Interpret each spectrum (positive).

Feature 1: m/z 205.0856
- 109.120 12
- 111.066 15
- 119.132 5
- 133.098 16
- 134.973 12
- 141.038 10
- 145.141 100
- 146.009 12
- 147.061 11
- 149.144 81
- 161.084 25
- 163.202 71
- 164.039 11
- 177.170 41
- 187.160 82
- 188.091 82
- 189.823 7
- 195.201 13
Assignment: Ion formula probably C12H13O3+. A better scan would help confirm this. Some main peaks are unassigned, so the spectrum may be mixed. Eluted at 5332 s.

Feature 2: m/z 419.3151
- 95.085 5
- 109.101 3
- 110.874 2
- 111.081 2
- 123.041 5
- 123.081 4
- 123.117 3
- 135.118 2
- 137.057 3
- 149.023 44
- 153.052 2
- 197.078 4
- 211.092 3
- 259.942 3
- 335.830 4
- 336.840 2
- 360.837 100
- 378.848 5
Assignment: Likely formula C26H42O4 ([M+H]+, ion C26H43O4+). Some main peaks are unassigned, so the spectrum may be mixed. Eluted at 5333 s.

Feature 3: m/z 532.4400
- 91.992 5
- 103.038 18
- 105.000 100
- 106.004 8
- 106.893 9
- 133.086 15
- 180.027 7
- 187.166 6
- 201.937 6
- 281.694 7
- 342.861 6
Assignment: Candidate ion formulas, none certain: C30H62NO4S+ (score 0.19, explains 66%). Small ions: 103.038 C4H7O3+. Eluted at 5350 s.

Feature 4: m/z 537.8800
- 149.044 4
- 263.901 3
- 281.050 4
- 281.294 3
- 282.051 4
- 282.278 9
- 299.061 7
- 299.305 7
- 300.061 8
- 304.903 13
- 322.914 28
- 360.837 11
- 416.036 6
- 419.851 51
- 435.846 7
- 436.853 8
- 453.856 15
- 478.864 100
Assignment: Likely inorganic or metal-containing ion. Eluted at 5356 s.

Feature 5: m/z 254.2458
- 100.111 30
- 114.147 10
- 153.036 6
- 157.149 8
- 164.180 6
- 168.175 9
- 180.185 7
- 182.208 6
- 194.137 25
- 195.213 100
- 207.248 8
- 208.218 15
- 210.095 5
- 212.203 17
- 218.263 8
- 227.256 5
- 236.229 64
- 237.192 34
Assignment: Ion formula probably C16H32NO+. A better scan would help confirm this. Some main peaks are unassigned, so the spectrum may be mixed. Eluted at 5375 s.

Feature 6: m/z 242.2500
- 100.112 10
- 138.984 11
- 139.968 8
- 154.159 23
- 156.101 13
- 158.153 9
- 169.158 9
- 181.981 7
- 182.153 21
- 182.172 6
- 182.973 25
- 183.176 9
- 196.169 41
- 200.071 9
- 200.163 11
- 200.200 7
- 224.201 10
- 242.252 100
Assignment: Mass differences fit C3H9N to 183.176. Eluted at 5375 s.

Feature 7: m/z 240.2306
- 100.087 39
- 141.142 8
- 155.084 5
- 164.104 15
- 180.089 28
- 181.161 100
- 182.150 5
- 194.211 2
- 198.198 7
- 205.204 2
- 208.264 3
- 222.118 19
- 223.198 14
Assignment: Ion formula probably C15H30NO+. A better scan would help confirm this. Some main peaks are unassigned, so the spectrum may be mixed. Eluted at 5378 s.

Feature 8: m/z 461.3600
- 109.100 5 C8H13+
- 123.041 8
- 132.126 4
- 137.058 7
- 139.058 3
- 149.023 100 C8H5O3+
- 183.062 4
- 195.097 6
- 197.077 6
- 255.120 23
- 326.961 4
- 344.898 4
- 350.181 4
- 453.384 4
- 461.355 14
Assignment: Likely formula C29H48O4 ([M+H]+, ion C29H49O4+). Likely class: Benzene and substituted derivatives. Eluted at 5388 s.
Possible structures for C29H48O4 [M+H]+ (probability): 1-O-decyl 2-O-undecyl benzene-1,2-dicarboxylate, CCCCCCCCCCCOC(=O)c1ccccc1C(=O)OCCCCCCCCCC 0.20 | 2-henicosoxycarbonylbenzoic acid, CCCCCCCCCCCCCCCCCCCCCOC(=O)c1ccccc1C(=O)O 0.07 | something else 0.73

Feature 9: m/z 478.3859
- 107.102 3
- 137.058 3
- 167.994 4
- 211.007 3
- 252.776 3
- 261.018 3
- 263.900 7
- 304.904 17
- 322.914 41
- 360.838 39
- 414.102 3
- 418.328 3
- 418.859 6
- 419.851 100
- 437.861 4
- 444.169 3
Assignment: Ion formula probably C29H52NO4+. A better scan would help confirm this. Some main peaks are unassigned, so the spectrum may be mixed. Eluted at 5402 s.

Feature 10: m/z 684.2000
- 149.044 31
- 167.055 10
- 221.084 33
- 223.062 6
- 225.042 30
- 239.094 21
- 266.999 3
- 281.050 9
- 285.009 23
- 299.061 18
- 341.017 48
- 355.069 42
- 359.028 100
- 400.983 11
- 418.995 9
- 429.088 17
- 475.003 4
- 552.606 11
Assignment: Likely siloxane background ion. Eluted at 5403 s.

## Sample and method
Sample origin: Homo sapiens
Mass spectrometer: LTQ Orbitrap Velos
Time: 36 h
Treatment: icMERS-CoV infection
Method: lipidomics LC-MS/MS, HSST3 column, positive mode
Material: primary lung fibroblasts
Data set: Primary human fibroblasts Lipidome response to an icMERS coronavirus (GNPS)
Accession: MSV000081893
